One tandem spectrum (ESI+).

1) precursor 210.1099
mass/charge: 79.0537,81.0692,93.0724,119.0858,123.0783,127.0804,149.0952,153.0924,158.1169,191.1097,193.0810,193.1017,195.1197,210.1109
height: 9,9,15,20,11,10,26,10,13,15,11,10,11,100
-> Low-mass fragments fit 81.0692 C6H9+. Retention 2.3 min.
